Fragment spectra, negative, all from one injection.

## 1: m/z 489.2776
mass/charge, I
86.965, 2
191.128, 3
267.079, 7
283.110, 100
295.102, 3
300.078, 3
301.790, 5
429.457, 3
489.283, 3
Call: Likely formula C28H43O5P ([M-H]-, ion C28H42O5P-). This scan alone may not settle the call. Elutes at 101 s. Collision energy 40.
Fragment ions: 283.110 C14H20O4P-; 267.079 C13H16O4P-

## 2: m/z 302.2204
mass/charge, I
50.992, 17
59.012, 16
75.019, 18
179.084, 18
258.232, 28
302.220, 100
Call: Ion formula probably C20H29O2-. The selected precursor is its M+1 isotope peak. Elutes at 102 s. Collision energy 40.

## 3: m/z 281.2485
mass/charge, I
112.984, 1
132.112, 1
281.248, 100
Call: Ion formula probably C18H33O2-. This scan alone may not settle the call. Elutes at 102 s. Collision energy 40.

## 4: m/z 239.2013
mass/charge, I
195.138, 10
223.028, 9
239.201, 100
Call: Ion formula probably C15H27O2-. This scan alone may not settle the call. Elutes at 103 s. Collision energy 40.
Fragment ions: 239.201 C15H27O2- (precursor); 195.138 C12H19O2-

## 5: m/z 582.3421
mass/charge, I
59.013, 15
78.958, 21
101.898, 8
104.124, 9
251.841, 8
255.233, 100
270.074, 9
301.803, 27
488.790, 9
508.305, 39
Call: Probably PC 18:0, C26H52NO8P, as [M+HCOO]-. Elutes at 103 s. Collision energy 40.
Fragment ions: 508.305 C24H47NO8P-; 270.074 C8H17NO7P-; 255.233 C16H31O2-; 78.958 O3P-

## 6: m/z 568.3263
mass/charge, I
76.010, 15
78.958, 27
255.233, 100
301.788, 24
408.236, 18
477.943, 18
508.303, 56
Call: Likely formula C25H50NO8P ([M+HCOO]-, ion C26H51NO10P-). Likely class: Glycerophospholipids. Elutes at 103 s. Collision energy 40.
Chance of each structure: CCCCCCCCCCCCCCCC(=O)OCC(COP(=O)(O)OCC[N+](C)(C)C)OC=O as [M+HCOO]-: 0.13; CCCCCCCCCCCCCCCC(=O)OCC(COP(=O)([O-])OCC[N+](C)(C)C)C(=O)O as [M+HCOO]-: 0.04; other: 0.83
Fragment ions: 508.303 C24H47NO8P-; 255.233 C16H31O2-; 78.958 O3P-

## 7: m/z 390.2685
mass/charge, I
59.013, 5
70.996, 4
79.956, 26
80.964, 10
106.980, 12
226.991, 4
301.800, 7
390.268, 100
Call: Ion formula probably C20H40NO4S-. This scan alone may not settle the call. Elutes at 104 s. Collision energy 40.

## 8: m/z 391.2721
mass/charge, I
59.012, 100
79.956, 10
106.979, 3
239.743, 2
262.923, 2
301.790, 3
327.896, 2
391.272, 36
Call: The ion is C20H40NO4S-. The selected precursor is its M+1 isotope peak. The spectrum may be mixed. Elutes at 105 s. Collision energy 40.

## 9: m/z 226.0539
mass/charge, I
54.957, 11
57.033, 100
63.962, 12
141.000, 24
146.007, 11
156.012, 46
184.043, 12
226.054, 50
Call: The ion is C10H12NO3S-. Elutes at 108 s. Collision energy 40.

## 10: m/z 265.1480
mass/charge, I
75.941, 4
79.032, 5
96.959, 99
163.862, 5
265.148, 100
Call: Ion formula probably C12H25O4S-. Elutes at 109 s. Collision energy 40.

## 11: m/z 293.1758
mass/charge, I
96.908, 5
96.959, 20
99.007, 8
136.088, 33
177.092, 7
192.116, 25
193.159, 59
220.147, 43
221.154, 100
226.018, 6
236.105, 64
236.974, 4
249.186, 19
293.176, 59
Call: Losses from the precursor: CO2 to 249.186. Candidate ion formulas, none certain: C17H25O4- 0.83. Assuming C17H25O4-: fragment formulas: 249.186 C16H25O2-, 221.154 C14H21O2-, 193.159 C13H21O-, 177.092 C11H13O2-. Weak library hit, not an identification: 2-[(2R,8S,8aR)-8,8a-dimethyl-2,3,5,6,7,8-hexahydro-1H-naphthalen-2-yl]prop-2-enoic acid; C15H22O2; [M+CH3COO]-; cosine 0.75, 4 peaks. Elutes at 110 s. Collision energy 40.

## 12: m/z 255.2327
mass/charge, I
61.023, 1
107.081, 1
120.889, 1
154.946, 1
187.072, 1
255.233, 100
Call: Ion formula probably C16H31O2-. This scan alone may not settle the call. Elutes at 110 s. Collision energy 40.

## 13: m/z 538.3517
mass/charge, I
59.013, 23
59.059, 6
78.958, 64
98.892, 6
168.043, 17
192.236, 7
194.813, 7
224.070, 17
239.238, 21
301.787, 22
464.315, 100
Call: Tentatively the lipid LPC O-16:1 (C24H50NO6P, [M+CH3COO]-). Elutes at 110 s. Collision energy 40.
Fragment ions: 464.315 C23H47NO6P-; 239.238 C16H31O-; 224.070 C7H15NO5P-; 168.043 C4H11NO4P-

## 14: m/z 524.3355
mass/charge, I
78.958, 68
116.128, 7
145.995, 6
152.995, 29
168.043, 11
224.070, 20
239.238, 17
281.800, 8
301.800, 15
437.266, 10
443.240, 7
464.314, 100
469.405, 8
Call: Likely formula C24H50NO6P ([M+HCOO]-, ion C25H51NO8P-). Likely class: Glycerophospholipids. Elutes at 110 s. Collision energy 40.
Fragment ions: 464.314 C23H47NO6P-; 437.266 C21H42O7P-; 239.238 C16H31O-; 224.070 C7H15NO5P-; 168.043 C4H11NO4P-; 152.995 C3H6O5P-

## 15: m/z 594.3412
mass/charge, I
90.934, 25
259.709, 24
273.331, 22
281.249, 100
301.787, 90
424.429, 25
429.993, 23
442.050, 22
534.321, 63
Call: Ion formula probably C28H53NO10P-. This scan alone may not settle the call. Much of the strong signal is not assigned to this ion. Elutes at 112 s. Collision energy 40.

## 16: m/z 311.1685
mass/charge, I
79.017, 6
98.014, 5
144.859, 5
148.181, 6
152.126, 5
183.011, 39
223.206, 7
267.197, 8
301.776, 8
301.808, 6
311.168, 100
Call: Likely formula C17H28O3S ([M-H]-, ion C17H27O3S-). This scan alone may not settle the call. Elutes at 113 s. Collision energy 40.
Chance of each structure for C17H28O3S [M-H]-: 4-undecan-3-ylbenzenesulfonic acid, CCCCCCCCC(CC)c1ccc(S(=O)(=O)O)cc1: 0.25; C11-LAS, CCCCCCC(CCCC)c1ccc(S(=O)(=O)O)cc1: 0.09; 4-undecylbenzenesulfonic acid, CCCCCCCCCCCc1ccc(S(=O)(=O)O)cc1: 0.06; other: 0.60
Fragment ions: 311.168 C17H27O3S- (precursor); 267.197 C16H27O3-; 223.206 C15H27O-; 183.011 C8H7O3S-

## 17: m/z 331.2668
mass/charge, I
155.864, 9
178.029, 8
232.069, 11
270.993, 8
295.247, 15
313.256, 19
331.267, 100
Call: Ion formula probably C19H37O4-. The selected precursor is its M+2 isotope peak. Elutes at 113 s. Collision energy 40.

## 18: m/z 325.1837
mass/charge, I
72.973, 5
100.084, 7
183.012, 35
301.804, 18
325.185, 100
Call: Likely formula C18H30O3S ([M-H]-, ion C18H29O3S-). This scan alone may not settle the call. The spectrum may be mixed. Elutes at 114 s. Collision energy 40.
Chance of each structure for C18H30O3S [M-H]-: Dodecylbenzenesulfonic acid, CCCCCCCCCCCCc1ccc(S(=O)(=O)O)cc1: 0.21; 4-dodecan-3-ylbenzenesulfonic acid, CCCCCCCCCC(CC)c1ccc(S(=O)(=O)O)cc1: 0.09; 2-dodecylbenzenesulfonic acid, CCCCCCCCCCCCc1ccccc1S(=O)(=O)O: 0.08; other: 0.62
Fragment ions: 325.185 C18H29O3S- (precursor); 183.012 C8H7O3S-

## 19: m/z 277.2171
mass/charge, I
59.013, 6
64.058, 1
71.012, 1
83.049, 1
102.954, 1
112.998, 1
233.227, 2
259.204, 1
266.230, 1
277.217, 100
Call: The ion is C18H29O2-. This scan alone may not settle the call. Elutes at 114 s. Collision energy 40.

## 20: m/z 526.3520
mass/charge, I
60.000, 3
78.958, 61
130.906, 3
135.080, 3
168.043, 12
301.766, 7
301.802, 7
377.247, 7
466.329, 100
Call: Tentatively the lipid LPC O-16:0 (C24H52NO6P, [M+HCOO]-). Elutes at 114 s. Collision energy 40.
Fragment ions: 466.329 C23H49NO6P-; 168.043 C4H11NO4P-

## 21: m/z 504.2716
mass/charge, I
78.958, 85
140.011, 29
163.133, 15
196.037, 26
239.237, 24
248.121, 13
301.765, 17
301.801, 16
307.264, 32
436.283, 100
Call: Probably LPE O-16:1, C21H44NO6P, as [M-H+HCOONa]-. Another ion of the same compound would help confirm this. Elutes at 114 s. Collision energy 40.
Fragment ions: 436.283 C21H43NO6P-; 307.264 C20H35O2-; 239.237 C16H31O-; 163.133 C8H19O3-

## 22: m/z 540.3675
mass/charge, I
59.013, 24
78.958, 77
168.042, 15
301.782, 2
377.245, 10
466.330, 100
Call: Tentatively the lipid PC O-16:0 (C24H52NO6P, [M+CH3COO]-). Elutes at 115 s. Collision energy 40.
Fragment ions: 466.330 C23H49NO6P-; 377.245 C19H38O5P-; 168.042 C4H11NO4P-

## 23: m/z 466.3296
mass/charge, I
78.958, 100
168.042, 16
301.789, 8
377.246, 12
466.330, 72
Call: Likely formula C23H50NO6P ([M-H]-, ion C23H49NO6P-). Elutes at 115 s. Collision energy 40.

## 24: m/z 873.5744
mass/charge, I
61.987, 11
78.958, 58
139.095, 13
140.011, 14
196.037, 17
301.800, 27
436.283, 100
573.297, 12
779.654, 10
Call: Ion formula probably C42H87N2O12P2-. Another ion of the same compound would help confirm this. Elutes at 116 s. Collision energy 40.
Fragment ions: 573.297 C25H51O10P2-; 436.283 C21H43NO6P-; 196.037 C9H8O5-•; 140.011 C2H7NO4P-

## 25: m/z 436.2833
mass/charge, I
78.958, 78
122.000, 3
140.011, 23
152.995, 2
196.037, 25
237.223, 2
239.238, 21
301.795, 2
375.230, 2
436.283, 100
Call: The ion is C21H43NO6P-. Elutes at 117 s. Collision energy 40.

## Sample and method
Source: Homo sapiens; Rickettsia parkeri
MS platform: Thermo Q Exactive HF hybrid Orbitrap
Treatment: Rickettsia parkeri infection
Strain: A549
Time: 4 days
Material: A549 cells
Data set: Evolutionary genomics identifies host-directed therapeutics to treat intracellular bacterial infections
